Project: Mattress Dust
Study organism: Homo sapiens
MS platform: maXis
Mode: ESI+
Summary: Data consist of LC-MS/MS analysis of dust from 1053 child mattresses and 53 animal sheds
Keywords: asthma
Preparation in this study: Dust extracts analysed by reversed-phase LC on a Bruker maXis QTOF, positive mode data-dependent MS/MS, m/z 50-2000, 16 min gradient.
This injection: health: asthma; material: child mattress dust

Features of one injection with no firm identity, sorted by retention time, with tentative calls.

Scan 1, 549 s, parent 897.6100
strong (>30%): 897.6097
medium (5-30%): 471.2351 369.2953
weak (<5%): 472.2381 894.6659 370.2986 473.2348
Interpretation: C44H90NaO16+; most likely C44H90O16 as [M+Na]+. No structure assigned. This ion alone may not settle the call.

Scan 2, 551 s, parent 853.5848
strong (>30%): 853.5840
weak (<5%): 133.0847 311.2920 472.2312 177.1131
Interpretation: C42H86NaO15+; most likely C42H86O15 as [M+Na]+. No structure assigned. This ion alone may not settle the call.
Fragment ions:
853.5840 C42H86NaO15+ precursor
311.2920 C20H39O2+

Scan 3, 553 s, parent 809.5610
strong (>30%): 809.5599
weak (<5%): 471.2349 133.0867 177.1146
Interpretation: Ion formula C40H82NaO14+; adduct and structure open. This ion alone may not settle the call.

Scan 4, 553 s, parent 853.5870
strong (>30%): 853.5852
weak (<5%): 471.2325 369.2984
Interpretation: Ion formula C42H86NaO15+; adduct and structure open. This ion alone may not settle the call.

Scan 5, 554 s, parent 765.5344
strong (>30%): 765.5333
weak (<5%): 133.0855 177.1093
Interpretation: Tentative composition C38H78NaO13+. This ion alone may not settle the call.

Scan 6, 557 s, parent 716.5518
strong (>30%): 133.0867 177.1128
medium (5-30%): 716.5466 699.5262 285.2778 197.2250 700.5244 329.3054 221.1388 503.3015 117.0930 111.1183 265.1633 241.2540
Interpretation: C36H78NO12+; most likely C36H74O12 as [M+NH4]+. No structure assigned. Class: Organooxygen compounds.
Fragment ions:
716.5466 C36H78NO12+ precursor
700.5244 C35H74NO12+ (loss of CH4)
699.5262 C36H75O12+ (loss of NH3)
503.3015 C22H47O12+
329.3054 C20H41O3+
285.2778 C18H37O2+
265.1633 C12H25O6+
241.2540 C16H33O+
221.1388 C10H21O5+
197.2250 C14H29+
111.1183 C8H15+
Candidates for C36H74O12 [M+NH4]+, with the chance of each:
0.43 CCCCCCCCCCCCCCOCCOCCOCCOCCOCCOCCOCCOCCOCCOCCOCCO
0.57 none of these

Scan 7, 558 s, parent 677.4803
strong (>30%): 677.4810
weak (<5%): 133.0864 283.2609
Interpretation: Tentatively CCCCCCCCCCCCCCOCCOCCOCCOCCOCCOCCOCCOCCOCCOCCO or a related isomer (C34H70O11, [M+Na]+). Class: Organooxygen compounds. This ion alone may not settle the call.
Fragment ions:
677.4810 C34H70NaO11+ precursor
283.2609 C18H35O2+

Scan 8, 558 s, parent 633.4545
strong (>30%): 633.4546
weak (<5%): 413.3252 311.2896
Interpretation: C32H66NaO10+; most likely C32H66O10 as [M+Na]+. No structure assigned. Class: Organooxygen compounds. This ion alone may not settle the call.
Fragment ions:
633.4546 C32H66NaO10+ precursor
413.3252 C22H46NaO5+

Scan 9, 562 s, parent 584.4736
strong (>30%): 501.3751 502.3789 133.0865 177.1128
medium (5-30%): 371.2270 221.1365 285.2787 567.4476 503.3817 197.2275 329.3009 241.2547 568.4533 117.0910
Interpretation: Ion formula C30H66NO9+; adduct and structure open.

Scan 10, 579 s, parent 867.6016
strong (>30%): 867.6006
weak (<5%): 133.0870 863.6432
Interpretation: Tentatively CCCCCCCCCCCCCCCOCCOCCOCCOCCOCCOCCOCCOCCOCCOCCOCCOCCOCCOCCO or a related isomer (C43H88O15, [M+Na]+). A better scan would help confirm this.
Candidates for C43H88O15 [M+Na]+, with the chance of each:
0.52 CCCCCCCCCCCCCCCOCCOCCOCCOCCOCCOCCOCCOCCOCCOCCOCCOCCOCCOCCO
0.48 none of these

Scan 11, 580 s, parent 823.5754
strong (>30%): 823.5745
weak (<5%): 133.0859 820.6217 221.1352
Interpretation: Tentative composition C41H84NaO14+. This ion alone may not settle the call.

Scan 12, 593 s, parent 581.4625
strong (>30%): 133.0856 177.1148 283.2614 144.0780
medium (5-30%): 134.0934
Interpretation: Tentative composition C31H65O9+.
Fragment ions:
283.2614 C18H35O2+

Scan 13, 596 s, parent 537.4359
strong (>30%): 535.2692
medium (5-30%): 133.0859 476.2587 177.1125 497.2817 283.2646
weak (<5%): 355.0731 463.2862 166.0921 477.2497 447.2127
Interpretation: Tentative composition C29H61O8+. A better scan would help confirm this. Much of the strong signal is not assigned to this ion.

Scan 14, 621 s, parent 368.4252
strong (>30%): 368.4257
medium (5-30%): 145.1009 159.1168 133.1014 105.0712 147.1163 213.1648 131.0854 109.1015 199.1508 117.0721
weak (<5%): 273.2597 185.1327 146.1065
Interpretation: Tentative formulas, best first: C25H54N+ (score 0.62, explains 56%). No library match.

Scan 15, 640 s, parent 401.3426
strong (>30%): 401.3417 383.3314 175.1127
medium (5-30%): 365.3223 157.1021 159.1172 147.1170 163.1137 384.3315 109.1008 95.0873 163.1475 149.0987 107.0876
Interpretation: C27H45O2+; most likely C27H44O2 as [M+H]+. No structure assigned. Class: Steroids and steroid derivatives. A better scan would help confirm this.
Fragment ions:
401.3417 C27H45O2+ precursor
383.3314 C27H43O+ (loss of H2O)
365.3223 C27H41+ (loss of 2 H2O)
175.1127 C12H15O+
163.1475 C12H19+
159.1172 C12H15+
157.1021 C12H13+
147.1170 C11H15+
109.1008 C8H13+
95.0873 C7H11+
Candidates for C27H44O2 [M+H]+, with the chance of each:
0.47 7-Oxocholesterol, CC(C)CCCC(C)C1CCC2C3C(=O)C=C4CC(O)CCC4(C)C3CCC12C
0.06 CC(C)CCCC(C)C1CCC2C3=C(C(=O)CC21C)C1(C)CC(O)CCC1CC3
0.05 CC1=C(C=CC2=CCCC3(C)C2CCC3C(C)CCCC(C)C)CC(O)CC1O
0.05 CC(C)CCCC(C)C1CCC2C3C(=O)C=C4CCCC(O)C4(C)C3CCC12C
0.04 CC(C)CCCC(C)C1CCC2C3=C(C(=O)CC21C)C1(C)CCC(O)CC1CC3
0.33 none of these

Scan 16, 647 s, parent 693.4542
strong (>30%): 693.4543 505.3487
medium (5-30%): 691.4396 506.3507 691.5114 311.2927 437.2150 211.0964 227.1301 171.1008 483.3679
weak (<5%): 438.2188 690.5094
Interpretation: Tentative composition C37H66NaO10+.
Fragment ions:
693.4543 C37H66NaO10+ precursor
437.2150 C21H34NaO8+
311.2927 C20H39O2+
227.1301 C12H19O4+

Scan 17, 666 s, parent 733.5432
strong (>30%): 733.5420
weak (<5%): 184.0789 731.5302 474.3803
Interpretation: Tentative composition C38H78NaO11+. A better scan would help confirm this.

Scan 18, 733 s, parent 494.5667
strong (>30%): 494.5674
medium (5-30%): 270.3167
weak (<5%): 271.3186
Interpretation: Ion formula C34H72N+; adduct and structure open. A better scan would help confirm this.
Fragment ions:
494.5674 C34H72N+ precursor
270.3167 C18H40N+

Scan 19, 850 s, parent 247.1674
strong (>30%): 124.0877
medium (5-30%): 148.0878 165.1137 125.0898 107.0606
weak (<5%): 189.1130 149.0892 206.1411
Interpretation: Tentative composition C12H19N6+.
Fragment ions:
189.1130 C10H13N4+ (loss of C2H6N2)
165.1137 C8H13N4+ (loss of C4H6N2)
148.0878 C8H10N3+ (loss of C4H9N3)
124.0877 C6H10N3+
107.0606 C6H7N2+
